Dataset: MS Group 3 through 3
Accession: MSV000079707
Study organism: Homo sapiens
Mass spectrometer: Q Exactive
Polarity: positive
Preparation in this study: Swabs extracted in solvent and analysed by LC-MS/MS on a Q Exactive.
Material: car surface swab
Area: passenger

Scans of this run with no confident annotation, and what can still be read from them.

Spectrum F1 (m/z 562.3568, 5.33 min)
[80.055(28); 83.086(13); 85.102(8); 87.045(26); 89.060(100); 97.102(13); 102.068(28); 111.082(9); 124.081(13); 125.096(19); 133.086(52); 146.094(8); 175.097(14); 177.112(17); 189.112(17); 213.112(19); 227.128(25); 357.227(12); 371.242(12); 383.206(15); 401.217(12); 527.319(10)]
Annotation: Ion formula probably C28H52NO10+.
Assigned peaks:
m/z 401.217 C20H33O8+
m/z 371.242 C20H35O6+
m/z 357.227 C19H33O6+
m/z 227.128 C12H19O4+
m/z 213.112 C11H17O4+
m/z 189.112 C9H17O4+
m/z 177.112 C8H17O4+
m/z 175.097 C8H15O4+
m/z 97.102 C7H13+
m/z 89.060 C4H9O2+
m/z 87.045 C4H7O2+
m/z 85.102 C6H13+
m/z 83.086 C6H11+

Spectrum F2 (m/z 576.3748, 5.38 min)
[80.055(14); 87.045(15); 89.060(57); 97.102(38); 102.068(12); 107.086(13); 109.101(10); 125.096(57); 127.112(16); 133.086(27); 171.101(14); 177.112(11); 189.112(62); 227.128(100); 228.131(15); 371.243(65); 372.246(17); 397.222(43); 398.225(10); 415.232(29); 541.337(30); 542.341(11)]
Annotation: Ion formula probably C29H54NO10+.
Assigned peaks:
m/z 541.337 C29H49O9+
m/z 415.232 C21H35O8+
m/z 371.243 C20H35O6+
m/z 227.128 C12H19O4+
m/z 189.112 C9H17O4+
m/z 177.112 C8H17O4+
m/z 171.101 C9H15O3+
m/z 127.112 C8H15O+
m/z 109.101 C8H13+
m/z 107.086 C8H11+
m/z 97.102 C7H13+
m/z 89.060 C4H9O2+
m/z 87.045 C4H7O2+

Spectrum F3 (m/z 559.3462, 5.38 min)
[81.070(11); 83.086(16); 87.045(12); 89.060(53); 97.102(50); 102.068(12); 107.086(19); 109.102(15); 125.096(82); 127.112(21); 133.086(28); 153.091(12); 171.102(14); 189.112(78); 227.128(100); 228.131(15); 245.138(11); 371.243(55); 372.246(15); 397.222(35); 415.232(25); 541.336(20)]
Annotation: Ion formula probably C29H51O10+.
Assigned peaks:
m/z 541.336 C29H49O9+
m/z 415.232 C21H35O8+
m/z 397.222 C21H33O7+
m/z 371.243 C20H35O6+
m/z 245.138 C12H21O5+
m/z 227.128 C12H19O4+
m/z 189.112 C9H17O4+
m/z 171.102 C9H15O3+
m/z 153.091 C9H13O2+
m/z 127.112 C8H15O+
m/z 109.102 C8H13+
m/z 107.086 C8H11+
m/z 97.102 C7H13+
m/z 89.060 C4H9O2+
m/z 87.045 C4H7O2+
m/z 83.086 C6H11+
m/z 81.070 C6H9+

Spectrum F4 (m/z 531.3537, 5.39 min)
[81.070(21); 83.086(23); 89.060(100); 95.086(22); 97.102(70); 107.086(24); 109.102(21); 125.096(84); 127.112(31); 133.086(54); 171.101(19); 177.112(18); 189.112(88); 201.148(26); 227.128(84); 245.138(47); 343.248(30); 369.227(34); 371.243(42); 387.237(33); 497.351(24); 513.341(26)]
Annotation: Ion formula probably C28H51O9+.
Assigned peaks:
m/z 513.341 C28H49O8+
m/z 387.237 C20H35O7+
m/z 371.243 C20H35O6+
m/z 369.227 C20H33O6+
m/z 343.248 C19H35O5+
m/z 245.138 C12H21O5+
m/z 227.128 C12H19O4+
m/z 201.148 C11H21O3+
m/z 189.112 C9H17O4+
m/z 177.112 C8H17O4+
m/z 171.101 C9H15O3+
m/z 127.112 C8H15O+
m/z 109.102 C8H13+
m/z 107.086 C8H11+
m/z 97.102 C7H13+
m/z 95.086 C7H11+
m/z 89.060 C4H9O2+
m/z 83.086 C6H11+
m/z 81.070 C6H9+

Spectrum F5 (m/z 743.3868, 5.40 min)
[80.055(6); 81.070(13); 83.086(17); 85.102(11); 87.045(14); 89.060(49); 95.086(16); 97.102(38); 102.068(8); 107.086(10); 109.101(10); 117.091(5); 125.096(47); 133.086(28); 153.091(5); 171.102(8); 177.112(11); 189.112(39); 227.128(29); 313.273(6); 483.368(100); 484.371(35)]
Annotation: Ranked ion formulas (unconfirmed): C37H59O15+ (score 0.17, explains 97%). Small ions: 171.102 C9H15O3+, 117.091 C6H13O2+, 109.101 C8H13+, 107.086 C8H11+, 97.102 C7H13+, 95.086 C7H11+, 89.060 C4H9O2+, 87.045 C4H7O2+, 85.102 C6H13+, 83.086 C6H11+, 81.070 C6H9+. Often a marker: 89.060 (polyethylene glycol unit); isomers are possible.

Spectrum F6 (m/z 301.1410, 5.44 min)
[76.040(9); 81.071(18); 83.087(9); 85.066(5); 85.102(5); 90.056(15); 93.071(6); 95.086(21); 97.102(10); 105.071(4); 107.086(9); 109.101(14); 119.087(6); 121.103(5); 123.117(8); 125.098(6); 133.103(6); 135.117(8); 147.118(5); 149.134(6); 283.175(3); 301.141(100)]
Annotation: Ion formula probably C16H22NaO4+. The call may need more than this one scan.

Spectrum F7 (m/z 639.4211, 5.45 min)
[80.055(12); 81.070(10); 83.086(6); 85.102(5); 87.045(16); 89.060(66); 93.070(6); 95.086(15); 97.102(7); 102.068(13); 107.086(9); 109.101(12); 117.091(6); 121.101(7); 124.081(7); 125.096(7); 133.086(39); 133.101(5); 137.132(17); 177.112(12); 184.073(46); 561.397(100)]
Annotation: Small ions: 137.132 C10H17+, 117.091 C6H13O2+, 109.101 C8H13+, 107.086 C8H11+, 97.102 C7H13+, 95.086 C7H11+, 93.070 C7H9+, 89.060 C4H9O2+, 87.045 C4H7O2+, 85.102 C6H13+, 83.086 C6H11+, 81.070 C6H9+. Often a marker: 89.060 (polyethylene glycol unit); isomers are possible.

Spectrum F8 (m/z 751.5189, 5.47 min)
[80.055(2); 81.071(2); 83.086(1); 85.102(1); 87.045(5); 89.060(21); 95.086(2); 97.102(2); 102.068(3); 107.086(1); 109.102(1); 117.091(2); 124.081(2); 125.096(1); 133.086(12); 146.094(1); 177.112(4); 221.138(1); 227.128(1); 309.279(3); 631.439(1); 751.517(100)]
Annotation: Likely formula C37H76O13 ([M+Na]+, ion C37H76NaO13+). Another ion of the same compound would help confirm this.
Assigned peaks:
m/z 751.517 precursor
m/z 631.439 C32H64NaO10+
m/z 309.279 C20H37O2+
m/z 227.128 C12H19O4+
m/z 221.138 C10H21O5+
m/z 177.112 C8H17O4+
m/z 117.091 C6H13O2+
m/z 109.102 C8H13+
m/z 107.086 C8H11+
m/z 97.102 C7H13+
m/z 95.086 C7H11+
m/z 89.060 C4H9O2+
m/z 87.045 C4H7O2+
m/z 85.102 C6H13+
m/z 83.086 C6H11+
m/z 81.071 C6H9+

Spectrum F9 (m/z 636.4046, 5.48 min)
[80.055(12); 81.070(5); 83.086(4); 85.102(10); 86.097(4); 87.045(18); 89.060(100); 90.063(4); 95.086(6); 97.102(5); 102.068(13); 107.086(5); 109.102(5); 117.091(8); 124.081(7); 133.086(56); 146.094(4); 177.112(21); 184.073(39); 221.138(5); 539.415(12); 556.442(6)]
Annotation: Small ions: 117.091 C6H13O2+, 95.086 C7H11+, 89.060 C4H9O2+, 87.045 C4H7O2+, 85.102 C6H13+. Often a marker: 89.060 (polyethylene glycol unit); isomers are possible.

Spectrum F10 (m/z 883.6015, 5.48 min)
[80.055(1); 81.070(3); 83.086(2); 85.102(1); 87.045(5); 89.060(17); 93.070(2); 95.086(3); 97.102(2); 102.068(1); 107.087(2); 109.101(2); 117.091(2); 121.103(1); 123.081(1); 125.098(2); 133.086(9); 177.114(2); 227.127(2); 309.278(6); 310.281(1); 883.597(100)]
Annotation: Small ions: 117.091 C6H13O2+, 109.101 C8H13+, 97.102 C7H13+, 95.086 C7H11+, 93.070 C7H9+, 89.060 C4H9O2+, 87.045 C4H7O2+, 85.102 C6H13+, 83.086 C6H11+, 81.070 C6H9+. Often a marker: 89.060 (polyethylene glycol unit); isomers are possible.

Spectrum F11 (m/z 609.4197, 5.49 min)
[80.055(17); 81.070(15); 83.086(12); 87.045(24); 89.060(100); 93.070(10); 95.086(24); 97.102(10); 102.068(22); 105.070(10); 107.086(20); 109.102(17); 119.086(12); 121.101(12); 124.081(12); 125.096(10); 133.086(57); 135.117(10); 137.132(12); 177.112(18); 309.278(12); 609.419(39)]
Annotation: Ranked ion formulas (unconfirmed): C31H61O11+ (score 0.78, explains 91%). The first would be C31H60O11 as [M+H]+. Assuming C31H61O11+: fragment formulas: 309.278 C20H37O2+, 177.112 C8H17O4+, 137.132 C10H17+, 135.117 C10H15+, 119.086 C9H11+, 109.102 C8H13+, 107.086 C8H11+, 105.070 C8H9+, 97.102 C7H13+, 95.086 C7H11+, 93.070 C7H9+, 89.060 C4H9O2+, 87.045 C4H7O2+, 83.086 C6H11+, 81.070 C6H9+.

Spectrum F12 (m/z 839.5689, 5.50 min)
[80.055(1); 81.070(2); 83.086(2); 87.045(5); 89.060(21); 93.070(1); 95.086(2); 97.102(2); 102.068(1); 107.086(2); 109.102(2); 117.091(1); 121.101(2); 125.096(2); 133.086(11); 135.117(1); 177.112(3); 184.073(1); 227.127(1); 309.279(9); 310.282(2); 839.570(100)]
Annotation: Likely formula C41H84O15 ([M+Na]+, ion C41H84NaO15+). Class: Organooxygen compounds. Another ion of the same compound would help confirm this.
Assigned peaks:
m/z 839.570 precursor
m/z 309.279 C20H37O2+
m/z 227.127 C12H19O4+
m/z 177.112 C8H17O4+
m/z 135.117 C10H15+
m/z 117.091 C6H13O2+
m/z 109.102 C8H13+
m/z 107.086 C8H11+
m/z 97.102 C7H13+
m/z 95.086 C7H11+
m/z 93.070 C7H9+
m/z 89.060 C4H9O2+
m/z 87.045 C4H7O2+
m/z 83.086 C6H11+
m/z 81.070 C6H9+

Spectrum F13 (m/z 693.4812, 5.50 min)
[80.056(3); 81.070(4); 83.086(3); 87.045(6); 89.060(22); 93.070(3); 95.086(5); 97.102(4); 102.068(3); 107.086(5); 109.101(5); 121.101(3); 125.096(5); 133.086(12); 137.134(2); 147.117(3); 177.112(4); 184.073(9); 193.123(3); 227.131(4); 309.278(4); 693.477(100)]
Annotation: Ranked ion formulas (unconfirmed): C35H70N2O9P+ (score 0.43, explains 96%). Small ions: 147.117 C11H15+, 109.101 C8H13+, 107.086 C8H11+, 97.102 C7H13+, 95.086 C7H11+, 93.070 C7H9+, 89.060 C4H9O2+, 87.045 C4H7O2+, 83.086 C6H11+, 81.070 C6H9+. Often a marker: 89.060 (polyethylene glycol unit); isomers are possible.

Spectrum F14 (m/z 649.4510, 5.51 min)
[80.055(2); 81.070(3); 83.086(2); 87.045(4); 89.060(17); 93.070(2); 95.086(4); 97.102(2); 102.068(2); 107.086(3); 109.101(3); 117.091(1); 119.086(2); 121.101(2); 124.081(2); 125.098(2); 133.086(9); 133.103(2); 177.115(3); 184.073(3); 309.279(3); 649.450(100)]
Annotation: Tentatively CCCCCCCCCCCCOCCOCCOCCOCCOCCOCCOCCOCCOCCOCCO or a related isomer (C32H66O11, [M+Na]+). Class: Organooxygen compounds. Another ion of the same compound would help confirm this.
Assigned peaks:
m/z 649.450 precursor
m/z 309.279 C20H37O2+
m/z 184.073 C9H12O4+•
m/z 119.086 C9H11+
m/z 117.091 C6H13O2+
m/z 109.101 C8H13+
m/z 107.086 C8H11+
m/z 97.102 C7H13+
m/z 95.086 C7H11+
m/z 93.070 C7H9+
m/z 89.060 C4H9O2+
m/z 87.045 C4H7O2+
m/z 83.086 C6H11+
m/z 81.070 C6H9+

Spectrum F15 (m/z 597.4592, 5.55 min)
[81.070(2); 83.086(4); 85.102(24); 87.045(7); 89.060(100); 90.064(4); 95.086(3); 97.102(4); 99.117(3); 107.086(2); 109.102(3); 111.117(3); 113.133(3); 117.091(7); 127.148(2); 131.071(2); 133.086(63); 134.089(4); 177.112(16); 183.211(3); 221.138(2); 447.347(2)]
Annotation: Ion formula probably C31H65O10+. The call may need more than this one scan.
Ranked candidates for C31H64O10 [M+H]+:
CCCCOC(C)COC(C)COC(C)COC(C)COC(C)COC(C)COC(C)COC(C)COC(C)CO: 9%
CCCCOCC(C)OCC(C)OCC(C)OCC(C)OCC(C)OCC(C)OCC(C)OCC(C)OCC(C)O: 8%
none of these: 83%
Assigned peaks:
m/z 177.112 C8H17O4+
m/z 117.091 C6H13O2+
m/z 97.102 C7H13+
m/z 89.060 C4H9O2+
m/z 87.045 C4H7O2+
m/z 85.102 C6H13+

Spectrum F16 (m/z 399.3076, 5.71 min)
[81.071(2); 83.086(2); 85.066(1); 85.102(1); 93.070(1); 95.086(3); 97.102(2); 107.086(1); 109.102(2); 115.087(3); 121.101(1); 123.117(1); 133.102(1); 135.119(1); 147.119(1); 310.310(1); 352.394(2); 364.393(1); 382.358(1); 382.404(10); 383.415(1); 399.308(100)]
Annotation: Ion formula probably C21H44NaO5+. A better scan would help confirm this.

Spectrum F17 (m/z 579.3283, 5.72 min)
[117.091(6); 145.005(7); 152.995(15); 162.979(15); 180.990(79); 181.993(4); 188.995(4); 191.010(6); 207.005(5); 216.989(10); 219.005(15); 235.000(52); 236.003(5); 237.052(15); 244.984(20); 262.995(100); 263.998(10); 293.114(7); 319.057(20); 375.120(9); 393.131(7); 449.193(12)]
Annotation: Ion formula probably C28H52O10P+.
Assigned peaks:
m/z 449.193 C20H34O9P+
m/z 393.131 C16H26O9P+
m/z 293.114 C12H22O6P+
m/z 262.995 C8H8O8P+
m/z 244.984 C8H6O7P+
m/z 237.052 C8H14O6P+
m/z 235.000 C7H8O7P+
m/z 219.005 C7H8O6P+
m/z 216.989 C7H6O6P+
m/z 207.005 C6H8O6P+
m/z 191.010 C6H8O5P+
m/z 188.995 C6H6O5P+
m/z 180.990 C4H6O6P+
m/z 162.979 C4H4O5P+
m/z 152.995 C3H6O5P+
m/z 145.005 C5H6O3P+
m/z 117.091 C6H13O2+

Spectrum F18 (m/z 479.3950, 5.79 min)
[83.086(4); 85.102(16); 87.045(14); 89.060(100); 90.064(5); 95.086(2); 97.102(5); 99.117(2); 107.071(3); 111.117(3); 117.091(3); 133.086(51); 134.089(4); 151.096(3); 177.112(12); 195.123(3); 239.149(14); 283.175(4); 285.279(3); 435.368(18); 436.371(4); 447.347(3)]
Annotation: Tentatively 3,6,9,12,15,18-Hexaoxadotriacontan-1-ol, CCCCCCCCCCCCCCOCCOCCOCCOCCOCCOCCO or a related isomer (C26H54O7, [M+H]+). Class: Organooxygen compounds.
Ranked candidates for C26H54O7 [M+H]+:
3,6,9,12,15,18-Hexaoxadotriacontan-1-ol, CCCCCCCCCCCCCCOCCOCCOCCOCCOCCOCCO: 57%
none of these: 43%
Assigned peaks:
m/z 435.368 C24H51O6+
m/z 239.149 C10H23O6+
m/z 97.102 C7H13+
m/z 87.045 C4H7O2+
m/z 85.102 C6H13+
m/z 83.086 C6H11+

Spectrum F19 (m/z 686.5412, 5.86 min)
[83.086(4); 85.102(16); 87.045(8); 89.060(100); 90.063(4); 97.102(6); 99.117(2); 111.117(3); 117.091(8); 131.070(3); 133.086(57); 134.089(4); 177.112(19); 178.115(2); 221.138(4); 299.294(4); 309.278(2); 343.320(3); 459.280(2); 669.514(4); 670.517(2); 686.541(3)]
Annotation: Tentatively CCCCCCCCCCCCCCCOCCOCCOCCOCCOCCOCCOCCOCCOCCOCCO or a related isomer (C35H72O11, [M+NH4]+). Class: Organooxygen compounds.
Ranked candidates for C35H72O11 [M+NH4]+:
CCCCCCCCCCCCCCCOCCOCCOCCOCCOCCOCCOCCOCCOCCOCCO: 37%
none of these: 63%
Assigned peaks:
m/z 686.541 precursor
m/z 669.514 C35H73O11+
m/z 299.294 C19H39O2+
m/z 221.138 C10H21O5+
m/z 177.112 C8H17O4+
m/z 117.091 C6H13O2+
m/z 97.102 C7H13+
m/z 89.060 C4H9O2+
m/z 87.045 C4H7O2+
m/z 85.102 C6H13+
m/z 83.086 C6H11+

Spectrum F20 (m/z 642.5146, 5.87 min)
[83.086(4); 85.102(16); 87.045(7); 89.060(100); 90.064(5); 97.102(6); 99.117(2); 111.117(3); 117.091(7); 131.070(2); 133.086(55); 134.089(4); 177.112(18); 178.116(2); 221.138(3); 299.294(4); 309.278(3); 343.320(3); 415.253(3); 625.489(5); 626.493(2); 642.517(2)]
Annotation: Tentatively CCCCCCCCCCCCCCCOCCOCCOCCOCCOCCOCCOCCOCCOCCO or a related isomer (C33H68O10, [M+NH4]+). Class: Organooxygen compounds.
Ranked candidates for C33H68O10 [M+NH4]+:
CCCCCCCCCCCCCCCOCCOCCOCCOCCOCCOCCOCCOCCOCCO: 52%
none of these: 48%
Assigned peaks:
m/z 642.517 precursor
m/z 625.489 C33H69O10+
m/z 299.294 C19H39O2+
m/z 177.112 C8H17O4+
m/z 117.091 C6H13O2+
m/z 97.102 C7H13+
m/z 89.060 C4H9O2+
m/z 87.045 C4H7O2+
m/z 85.102 C6H13+
m/z 83.086 C6H11+

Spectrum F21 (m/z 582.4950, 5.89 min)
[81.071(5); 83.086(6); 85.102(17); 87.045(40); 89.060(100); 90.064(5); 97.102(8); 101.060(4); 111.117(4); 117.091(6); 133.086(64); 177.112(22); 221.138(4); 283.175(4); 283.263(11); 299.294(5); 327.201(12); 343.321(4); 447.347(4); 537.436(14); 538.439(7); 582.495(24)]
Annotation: Likely formula C31H64O8 ([M+NH4]+, ion C31H68NO8+).
Ranked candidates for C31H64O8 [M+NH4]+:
CCCCCCCCCCCCCCCCCOCCOCCOCCOCCOCCOCCOCCO: 46%
none of these: 54%
Assigned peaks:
m/z 582.495 precursor
m/z 537.436 C29H61O8+
m/z 327.201 C14H31O8+
m/z 299.294 C19H39O2+
m/z 283.263 C18H35O2+
m/z 283.175 C12H27O7+
m/z 117.091 C6H13O2+
m/z 111.117 C8H15+
m/z 97.102 C7H13+
m/z 87.045 C4H7O2+
m/z 85.102 C6H13+
m/z 83.086 C6H11+
m/z 81.071 C6H9+

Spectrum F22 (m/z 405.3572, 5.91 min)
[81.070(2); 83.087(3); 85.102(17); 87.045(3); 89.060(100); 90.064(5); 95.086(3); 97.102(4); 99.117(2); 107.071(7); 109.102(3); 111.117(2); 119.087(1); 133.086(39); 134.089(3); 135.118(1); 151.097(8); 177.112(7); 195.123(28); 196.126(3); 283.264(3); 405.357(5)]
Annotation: Tentatively 2-[2-[2-(2-pentadecoxyethoxy)ethoxy]ethoxy]ethanol, CCCCCCCCCCCCCCCOCCOCCOCCOCCO or a related isomer (C23H48O5, [M+H]+). Class: Organooxygen compounds.
Ranked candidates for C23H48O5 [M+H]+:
2-[2-[2-(2-pentadecoxyethoxy)ethoxy]ethoxy]ethanol, CCCCCCCCCCCCCCCOCCOCCOCCOCCO: 69%
none of these: 31%
Assigned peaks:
m/z 405.357 precursor
m/z 195.123 C8H19O5+
m/z 151.097 C6H15O4+
m/z 107.071 C4H11O3+
m/z 85.102 C6H13+
